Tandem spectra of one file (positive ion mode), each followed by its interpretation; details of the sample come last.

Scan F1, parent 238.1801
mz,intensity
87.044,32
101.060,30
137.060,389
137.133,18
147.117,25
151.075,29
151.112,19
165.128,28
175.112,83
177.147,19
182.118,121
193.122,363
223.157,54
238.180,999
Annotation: Main product ions: 193.122 C12H17O2+, 182.118 C10H16NO2+, 175.112 C12H15O+, 137.060 C8H9O2+. Likely formula C14H23NO2 ([M+H]+, ion C14H24NO2+). tR 257 s.

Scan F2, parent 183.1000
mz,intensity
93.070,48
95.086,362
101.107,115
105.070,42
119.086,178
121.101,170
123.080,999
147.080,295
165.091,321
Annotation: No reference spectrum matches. No formula scored well. By mass alone: 123.080 C8H11O+, 121.101 C9H13+, 119.086 C9H11+, 101.107 C5H13N2+, 95.086 C7H11+. tR 260 s.

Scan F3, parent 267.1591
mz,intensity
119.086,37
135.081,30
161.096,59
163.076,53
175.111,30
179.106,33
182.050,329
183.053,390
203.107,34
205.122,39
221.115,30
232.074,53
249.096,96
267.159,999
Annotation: Fragments: 205.122 C13H17O2+, 203.107 C13H15O2+, 179.106 C11H15O2+, 163.076 C10H11O2+, 161.096 C11H13O+, 119.086 C9H11+. Tentative composition C15H23O4+. tR 280 s.

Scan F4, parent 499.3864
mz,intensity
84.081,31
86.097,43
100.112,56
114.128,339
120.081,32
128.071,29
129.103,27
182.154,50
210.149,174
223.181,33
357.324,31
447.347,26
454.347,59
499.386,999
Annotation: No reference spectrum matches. Candidate ion formulas, none certain: C26H51N4O5+, score 0.21. By mass alone: 120.081 C8H10N+, 114.128 C7H16N+, 100.112 C6H14N+, 86.097 C5H12N+, 84.081 C5H10N+. tR 281 s.

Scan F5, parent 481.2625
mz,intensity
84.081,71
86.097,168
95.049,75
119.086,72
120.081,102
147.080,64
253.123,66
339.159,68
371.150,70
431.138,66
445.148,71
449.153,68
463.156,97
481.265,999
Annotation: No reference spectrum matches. No formula scored well. By mass alone: 120.081 C8H10N+, 119.086 C9H11+, 95.049 C6H7O+, 86.097 C5H12N+, 84.081 C5H10N+. tR 286 s.

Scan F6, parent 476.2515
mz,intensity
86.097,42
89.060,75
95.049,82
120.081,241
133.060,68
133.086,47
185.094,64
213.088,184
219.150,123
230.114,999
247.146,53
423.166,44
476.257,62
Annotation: Fragment formulas: 230.114 C9H16N3O4+, 219.150 C13H19N2O+, 213.088 C9H13N2O4+, 133.060 C4H9N2O3+, 120.081 C8H10N+, 95.049 C6H7O+. Tentative composition C23H34N5O6+. tR 289 s.

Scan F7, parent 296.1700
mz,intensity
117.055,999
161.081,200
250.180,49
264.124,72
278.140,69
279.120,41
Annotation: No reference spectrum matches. Candidate ion formulas, none certain: C12H26NO7+, score 0.44. By mass alone: 161.081 C7H13O4+, 117.055 C5H9O3+. tR 291 s.

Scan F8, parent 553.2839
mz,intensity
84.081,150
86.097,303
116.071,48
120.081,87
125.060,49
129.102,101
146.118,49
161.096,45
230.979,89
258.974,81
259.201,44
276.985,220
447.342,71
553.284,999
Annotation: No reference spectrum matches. No formula scored well. By mass alone: 129.102 C6H13N2O+, 125.060 C7H9O2+, 120.081 C8H10N+, 86.097 C5H12N+, 84.081 C5H10N+. tR 298 s.

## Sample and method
Source given for the study: environmental samples
Instrument: Q Exactive
Run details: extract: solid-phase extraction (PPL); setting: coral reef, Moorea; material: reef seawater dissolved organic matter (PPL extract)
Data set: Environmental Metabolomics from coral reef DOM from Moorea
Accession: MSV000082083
